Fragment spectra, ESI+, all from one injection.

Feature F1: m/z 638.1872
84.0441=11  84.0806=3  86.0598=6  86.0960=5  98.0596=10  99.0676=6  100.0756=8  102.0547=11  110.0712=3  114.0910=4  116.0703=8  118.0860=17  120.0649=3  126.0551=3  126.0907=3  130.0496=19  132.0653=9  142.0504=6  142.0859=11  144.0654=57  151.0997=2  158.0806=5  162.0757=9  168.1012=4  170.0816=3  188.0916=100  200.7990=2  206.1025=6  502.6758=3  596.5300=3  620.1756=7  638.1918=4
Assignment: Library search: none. Ranked ion formulas (unconfirmed): C32H32NO13+ (score 0.87, explains 94%). Top candidate: [M+H]+ of C32H31NO13. If C32H32NO13+: peaks explained: 620.1756 C32H30NO12+, 206.1025 C8H16NO5+, 188.0916 C8H14NO4+, 168.1012 C9H14NO2+, 162.0757 C6H12NO4+, 158.0806 C7H12NO3+, 144.0654 C6H10NO3+, 142.0859 C7H12NO2+, 142.0504 C6H8NO3+, 132.0653 C5H10NO3+, 130.0496 C5H8NO3+, 118.0860 C5H12NO2+, 116.0703 C5H10NO2+, 102.0547 C4H8NO2+, 100.0756 C5H10NO+, 98.0596 C5H8NO+, 86.0960 C5H12N+, 86.0598 C4H8NO+, 84.0441 C4H6NO+. Retention 320 s.

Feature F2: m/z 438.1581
67.0541=4  74.0597=5 [C3H8NO+]  84.0442=18 [C4H6NO+]  86.0599=5 [C4H8NO+]  88.0390=10 [C3H6NO2+]  107.0853=8 [C8H11+]  109.1010=15 [C8H13+]  121.1012=14 [C9H13+]  130.0498=100 [C5H8NO3+]  137.0961=22 [C9H13O+]  162.0220=5 [C5H8NO3S+]  166.0322=4  183.1172=7 [C14H15+]  185.1323=4  194.0273=6 [C9H8NO2S+]  201.1274=5 [C14H17O+]  211.1122=19 [C15H15O+]  212.0380=4  213.1277=13 [C15H17O+]  227.1073=6 [C15H15O2+]  229.1230=9 [C15H17O2+]  231.1379=6 [C15H19O2+]  239.1077=5  242.0486=7 [C10H12NO4S+]  243.0847=7  245.0998=15 [C15H17OS+]  257.1180=11 [C16H17O3+]  270.0444=4  275.1290=6  284.0592=5 [C12H14NO5S+]  288.0546=8  289.0904=4  307.1008=9 [C16H19O4S+]  314.1208=5 [C18H20NO2S+]  332.1319=7 [C18H22NO3S+]  392.1538=5 [C20H26NO5S+ (CH2O2 lost)]
Assignment: Ion C21H28NO7S+, likely [M+H]+ of C21H27NO7S; structure open. Likely class: Carboxylic acids and derivatives. Retention 320 s.

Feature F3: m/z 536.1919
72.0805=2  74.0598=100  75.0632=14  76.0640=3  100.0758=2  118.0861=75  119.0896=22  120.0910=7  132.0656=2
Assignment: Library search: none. Ranked ion formulas (unconfirmed): C29H30NO9+ (score 0.67, explains 61%). If C29H30NO9+: fragments: 118.0861 C5H12NO2+, 74.0598 C3H8NO+. Retention 320 s.

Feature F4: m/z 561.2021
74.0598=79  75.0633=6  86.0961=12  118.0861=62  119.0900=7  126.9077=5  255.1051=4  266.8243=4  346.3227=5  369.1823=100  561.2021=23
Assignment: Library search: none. Ranked ion formulas (unconfirmed): C26H33N4O8S+ (score 0.08, explains 74%). By mass alone: 118.0861 C5H12NO2+, 86.0961 C5H12N+, 74.0598 C3H8NO+. Retention 321 s.

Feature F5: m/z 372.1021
72.0804=5 [C4H10N+]  86.0959=8  156.1379=21  206.0714=3  222.0424=12  237.0660=4 [C14H9N2O2+]  249.0896=14 [C15H11N3O+•]  264.0765=23 [C15H10N3O2+]  265.0609=11 [C15H9N2O3+]  283.0717=96 [C15H11N2O4+ (C3H7NS lost)]  290.0931=2  294.0878=12 [C16H12N3O3+ (C2H6OS lost)]  308.1032=100 [C17H14N3O3+ (CH4OS lost)]  309.1118=3  358.0848=3  372.1024=2 [precursor]
Assignment: Ion C18H18N3O4S+, likely [M+H]+ of C18H17N3O4S; structure open. Likely class: Diazanaphthalenes. Retention 322 s.
Chance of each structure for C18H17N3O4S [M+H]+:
  0.13 COC(=O)c1cccc2nc3c(C(=O)NCC[S+](C)[O-])cccc3nc12 (in silico)
  0.87 other

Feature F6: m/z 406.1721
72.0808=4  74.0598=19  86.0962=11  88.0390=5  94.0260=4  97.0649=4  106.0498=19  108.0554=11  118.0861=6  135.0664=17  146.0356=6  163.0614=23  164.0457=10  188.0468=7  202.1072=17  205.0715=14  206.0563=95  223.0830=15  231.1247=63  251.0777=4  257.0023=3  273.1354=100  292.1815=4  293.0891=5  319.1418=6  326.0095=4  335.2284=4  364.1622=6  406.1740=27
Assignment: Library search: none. Ranked ion formulas (unconfirmed): C18H24N5O6+ (score 0.25, explains 100%). By mass alone: 135.0664 C6H7N4+, 118.0861 C5H12NO2+, 108.0554 C5H6N3+, 106.0498 C3H8NO3+, 88.0390 C3H6NO2+, 86.0962 C5H12N+, 74.0598 C3H8NO+. Retention 322 s.

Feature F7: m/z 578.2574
74.0599=8 [C3H8NO+]  86.0963=2  118.0862=5 [C5H12NO2+]  120.0654=9 [C4H10NO3+]  130.0499=4  131.0815=10 [C5H11N2O2+]  132.0656=2  159.0763=6 [C6H11N2O3+]  173.0924=14 [C7H13N2O3+]  188.0460=9 [C9H6N3O2+]  191.1026=4 [C7H15N2O4+]  205.0720=2  206.0561=29 [C9H8N3O3+]  217.0722=2  260.1238=18 [C10H18N3O5+]  273.1346=100 [C14H17N4O2+]  301.1296=27 [C15H17N4O3+]  342.1558=3  360.1661=5  370.1503=37  388.1614=15  413.1930=9  441.1871=7  560.2487=2
Assignment: Ion formula probably C25H36N7O9+. Retention 322 s.

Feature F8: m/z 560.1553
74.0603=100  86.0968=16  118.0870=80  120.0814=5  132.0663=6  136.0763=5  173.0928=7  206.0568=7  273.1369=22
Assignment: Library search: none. No formula scored well. By mass alone: 86.0968 C5H12N+, 74.0603 C3H8NO+. Retention 323 s.

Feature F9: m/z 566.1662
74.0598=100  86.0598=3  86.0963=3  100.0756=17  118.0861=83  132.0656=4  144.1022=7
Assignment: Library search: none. Ranked ion formulas (unconfirmed): C29H28NO11+ (score 0.86, explains 83%). If C29H28NO11+: main product ions: 144.1022 C7H14NO2+, 118.0861 C5H12NO2+, 100.0756 C5H10NO+, 74.0598 C3H8NO+. Retention 323 s.

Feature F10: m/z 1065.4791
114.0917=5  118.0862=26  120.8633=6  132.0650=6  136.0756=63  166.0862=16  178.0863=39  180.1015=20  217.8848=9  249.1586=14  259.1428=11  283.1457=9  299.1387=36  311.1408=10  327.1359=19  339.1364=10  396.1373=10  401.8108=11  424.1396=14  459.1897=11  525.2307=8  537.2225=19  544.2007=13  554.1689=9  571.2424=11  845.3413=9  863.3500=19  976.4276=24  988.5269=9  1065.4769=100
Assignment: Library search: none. No formula scored well. By mass alone: 136.0756 C8H10NO+, 132.0650 C5H10NO3+, 118.0862 C5H12NO2+, 114.0917 C6H12NO+. Retention 323 s.

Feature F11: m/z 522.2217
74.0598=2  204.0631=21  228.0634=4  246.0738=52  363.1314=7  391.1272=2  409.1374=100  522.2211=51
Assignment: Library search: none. Ranked ion formulas (unconfirmed): C26H33N3NaO7+ (score 0.44, explains 100%). Retention 324 s.

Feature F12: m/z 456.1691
70.0654=9 [C4H8N+]  74.0601=13 [C3H8NO+]  84.0448=18 [C4H6NO+]  86.0600=12 [C4H8NO+]  86.0969=16 [C5H12N+]  88.0400=11 [C3H6NO2+]  95.0855=7 [C7H11+]  109.1018=10 [C8H13+]  111.0809=16 [C7H11O+]  113.0968=52 [C7H13O+]  130.0508=100 [C5H8NO3+]  132.0663=7 [C5H10NO3+]  162.0228=17 [C5H8NO3S+]  187.1120=8 [C13H15O+]  191.0537=10  195.9615=6  211.1131=7  216.0789=7  229.1249=21 [C12H21O2S+]  242.0495=9  245.1197=11  263.1318=10 [C12H23O4S+]  332.1324=9 [C18H22NO3S+]  350.1461=12  383.1404=8
Assignment: Ion C21H30NO8S+, likely [M+H]+ of C21H29NO8S; structure open. Likely class: Carboxylic acids and derivatives. Retention 326 s.

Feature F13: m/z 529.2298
72.0808=4  74.0599=13 [C3H8NO+]  85.9998=4  86.0961=14 [C5H12N+]  100.0754=5 [C5H10NO+]  118.0863=10 [C5H12NO2+]  132.0650=5 [C5H10NO3+]  136.0757=100 [C8H10NO+]  207.0753=6  281.0439=4  441.9327=5
Assignment: Ion formula probably C26H33N4O8+. Retention 326 s.

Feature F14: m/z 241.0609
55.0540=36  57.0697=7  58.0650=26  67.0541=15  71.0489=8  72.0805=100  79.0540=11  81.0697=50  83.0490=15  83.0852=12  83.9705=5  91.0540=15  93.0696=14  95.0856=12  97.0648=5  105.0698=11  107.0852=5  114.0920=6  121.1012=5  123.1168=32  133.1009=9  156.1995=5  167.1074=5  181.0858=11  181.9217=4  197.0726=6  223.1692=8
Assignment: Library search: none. No formula scored well. By mass alone: 133.1009 C10H13+, 121.1012 C9H13+, 105.0698 C8H9+, 97.0648 C6H9O+, 95.0856 C7H11+, 93.0696 C7H9+, 91.0540 C7H7+, 83.0852 C6H11+, 83.0490 C5H7O+, 81.0697 C6H9+, 79.0540 C6H7+, 71.0489 C4H7O+, 67.0541 C5H7+, 58.0650 C3H8N+, 57.0697 C4H9+, 55.0540 C4H7+. Retention 326 s.

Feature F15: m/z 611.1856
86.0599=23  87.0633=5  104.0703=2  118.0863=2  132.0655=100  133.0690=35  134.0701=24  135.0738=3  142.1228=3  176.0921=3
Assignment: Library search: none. No formula scored well. By mass alone: 132.0655 C5H10NO3+, 86.0599 C4H8NO+. Retention 327 s.

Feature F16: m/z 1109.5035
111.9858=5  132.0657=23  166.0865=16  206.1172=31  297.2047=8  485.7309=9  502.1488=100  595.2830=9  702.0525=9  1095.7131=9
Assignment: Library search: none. No formula scored well. By mass alone: 166.0865 C9H12NO2+, 132.0657 C5H10NO3+. Retention 327 s.

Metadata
Sample origin: Amycolatopsis japonicum
Instrument: Orbitrap ID-X
Preparation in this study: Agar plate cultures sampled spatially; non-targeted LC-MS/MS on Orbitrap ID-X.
Genotype: EDDS gene deletion mutant
Setting: agar plate
Data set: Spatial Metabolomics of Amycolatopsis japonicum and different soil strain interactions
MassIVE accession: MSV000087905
